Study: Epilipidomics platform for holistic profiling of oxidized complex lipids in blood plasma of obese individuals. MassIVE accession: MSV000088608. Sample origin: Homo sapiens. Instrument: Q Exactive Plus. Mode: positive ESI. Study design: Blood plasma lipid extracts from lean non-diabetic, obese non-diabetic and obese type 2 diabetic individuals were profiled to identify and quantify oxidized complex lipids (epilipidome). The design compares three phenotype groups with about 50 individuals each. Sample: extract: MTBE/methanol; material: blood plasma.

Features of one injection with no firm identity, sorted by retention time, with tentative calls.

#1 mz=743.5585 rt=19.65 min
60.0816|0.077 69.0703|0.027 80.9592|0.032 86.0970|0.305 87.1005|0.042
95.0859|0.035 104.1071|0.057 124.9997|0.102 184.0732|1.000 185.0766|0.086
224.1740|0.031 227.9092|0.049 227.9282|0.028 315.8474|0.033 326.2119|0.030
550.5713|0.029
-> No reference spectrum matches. Formula: undetermined. Small ions: 104.1071 C5H14NO+, 86.0970 C5H12N+.

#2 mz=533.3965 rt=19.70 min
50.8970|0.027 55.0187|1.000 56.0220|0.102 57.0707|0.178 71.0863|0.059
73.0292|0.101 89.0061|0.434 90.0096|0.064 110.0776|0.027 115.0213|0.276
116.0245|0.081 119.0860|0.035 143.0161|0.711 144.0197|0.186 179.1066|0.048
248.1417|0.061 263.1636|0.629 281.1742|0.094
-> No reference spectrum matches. Formula: undetermined. Small ions: 73.0292 C3H5O2+, 71.0863 C5H11+.

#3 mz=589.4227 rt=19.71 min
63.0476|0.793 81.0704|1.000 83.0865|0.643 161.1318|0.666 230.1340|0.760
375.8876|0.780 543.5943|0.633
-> Ion formula probably C32H62O7P+. A better scan would help confirm this.

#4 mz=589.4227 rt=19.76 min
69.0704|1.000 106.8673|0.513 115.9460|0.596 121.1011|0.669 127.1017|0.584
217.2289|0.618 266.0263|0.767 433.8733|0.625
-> Ion formula probably C32H62O7P+. A better scan would help confirm this.

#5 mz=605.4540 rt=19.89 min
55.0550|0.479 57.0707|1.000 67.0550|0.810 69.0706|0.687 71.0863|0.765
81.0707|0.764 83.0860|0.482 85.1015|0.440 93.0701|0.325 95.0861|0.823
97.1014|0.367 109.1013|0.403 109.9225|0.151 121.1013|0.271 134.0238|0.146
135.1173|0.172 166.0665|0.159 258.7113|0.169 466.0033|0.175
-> A weak lead: PA O-30:1, C33H65O7P, [M+H]+. A better scan would help confirm this. (p = 0.66).
Annotated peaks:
- 55.0550: C4H7+
- 57.0707: C4H9+
- 67.0550: C5H7+
- 69.0706: C5H9+
- 71.0863: C5H11+
- 81.0707: C6H9+
- 83.0860: C6H11+
- 85.1015: C6H13+
- 93.0701: C7H9+
- 95.0861: C7H11+
- 97.1014: C7H13+
- 109.1013: C8H13+
- 135.1173: C10H15+

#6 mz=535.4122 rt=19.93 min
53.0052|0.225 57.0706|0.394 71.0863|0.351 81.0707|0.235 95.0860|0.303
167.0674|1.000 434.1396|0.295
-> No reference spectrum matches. Formula: undetermined. Small ions: 95.0860 C7H11+, 71.0863 C5H11+.

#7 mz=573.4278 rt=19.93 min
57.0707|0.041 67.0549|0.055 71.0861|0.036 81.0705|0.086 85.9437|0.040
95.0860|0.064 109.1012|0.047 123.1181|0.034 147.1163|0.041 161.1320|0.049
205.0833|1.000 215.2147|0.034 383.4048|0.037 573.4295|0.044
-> Ion formula probably C37H58NaO3+. A better scan would help confirm this.

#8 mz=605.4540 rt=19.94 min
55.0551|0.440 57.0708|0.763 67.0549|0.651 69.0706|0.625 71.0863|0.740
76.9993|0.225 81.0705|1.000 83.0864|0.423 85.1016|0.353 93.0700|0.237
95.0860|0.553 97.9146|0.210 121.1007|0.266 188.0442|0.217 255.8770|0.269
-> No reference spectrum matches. Formula: undetermined. Small ions: 95.0860 C7H11+, 93.0700 C7H9+, 85.1016 C6H13+, 81.0705 C6H9+, 69.0706 C5H9+, 67.0549 C5H7+.

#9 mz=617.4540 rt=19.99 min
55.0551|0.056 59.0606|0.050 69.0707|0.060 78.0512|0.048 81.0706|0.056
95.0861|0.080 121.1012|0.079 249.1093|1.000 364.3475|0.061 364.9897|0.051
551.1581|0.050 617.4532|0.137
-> Ion formula probably C34H66O7P+. A better scan would help confirm this. Much of the strong signal is not assigned to this ion.

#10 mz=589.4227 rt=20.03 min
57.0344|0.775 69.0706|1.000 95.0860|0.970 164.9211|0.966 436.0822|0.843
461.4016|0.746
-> Ion formula probably C32H62O7P+. A better scan would help confirm this. (p = 0.69).
Ranked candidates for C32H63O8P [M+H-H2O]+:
- CCCCCCCCCCCCCC(=O)OCC(COP(=O)(O)OC)OC(=O)CCCCCCCCCCCCC: 0.18
- none of these: 0.82
Annotated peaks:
- 57.0344: C3H5O+
- 69.0706: C5H9+
- 95.0860: C7H11+
- 461.4016: C30H53O3+ loss of C2H9O4P

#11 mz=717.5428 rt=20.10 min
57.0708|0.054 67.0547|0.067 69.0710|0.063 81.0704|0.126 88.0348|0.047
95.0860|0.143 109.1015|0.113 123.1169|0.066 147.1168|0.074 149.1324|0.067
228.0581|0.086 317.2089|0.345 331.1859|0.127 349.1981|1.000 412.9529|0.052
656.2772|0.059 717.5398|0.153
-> Ion formula probably C45H74NaO5+.

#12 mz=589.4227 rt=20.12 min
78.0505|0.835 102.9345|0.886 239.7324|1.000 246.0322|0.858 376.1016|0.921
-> Ion formula probably C32H62O7P+. A better scan would help confirm this.

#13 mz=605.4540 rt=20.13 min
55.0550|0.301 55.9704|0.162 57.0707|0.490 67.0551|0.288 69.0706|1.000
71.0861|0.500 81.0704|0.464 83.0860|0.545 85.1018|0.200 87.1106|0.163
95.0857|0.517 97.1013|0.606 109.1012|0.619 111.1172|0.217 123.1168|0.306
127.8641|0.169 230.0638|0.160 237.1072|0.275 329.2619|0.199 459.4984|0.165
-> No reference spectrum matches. Formula candidates: C33H66O7P+ 0.54. Top candidate: [M+H]+ of C33H65O7P. Under C33H66O7P+: fragments: 123.1168 C9H15+, 111.1172 C8H15+, 109.1012 C8H13+, 97.1013 C7H13+, 95.0857 C7H11+, 85.1018 C6H13+, 83.0860 C6H11+, 81.0704 C6H9+, 71.0861 C5H11+, 69.0706 C5H9+, 67.0551 C5H7+, 57.0707 C4H9+, 55.0550 C4H7+.

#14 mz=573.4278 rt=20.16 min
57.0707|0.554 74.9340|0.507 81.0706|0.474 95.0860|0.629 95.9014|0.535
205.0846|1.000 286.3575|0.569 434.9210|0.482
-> Ion C37H58NaO3+, likely [M+Na]+ of C37H58O3; structure open. A better scan would help confirm this. (p = 0.80).
Annotated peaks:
- 57.0707: C4H9+
- 81.0706: C6H9+
- 95.0860: C7H11+
- 205.0846: C10H14NaO3+

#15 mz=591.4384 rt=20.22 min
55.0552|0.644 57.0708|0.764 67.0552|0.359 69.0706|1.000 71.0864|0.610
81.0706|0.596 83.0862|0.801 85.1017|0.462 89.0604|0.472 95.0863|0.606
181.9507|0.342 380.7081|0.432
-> Ion formula probably C37H60NaO4+. This ion alone may not settle the call. (p = 0.56).
Annotated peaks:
- 55.0552: C4H7+
- 57.0708: C4H9+
- 67.0552: C5H7+
- 69.0706: C5H9+
- 71.0864: C5H11+
- 81.0706: C6H9+
- 83.0862: C6H11+
- 85.1017: C6H13+
- 95.0863: C7H11+
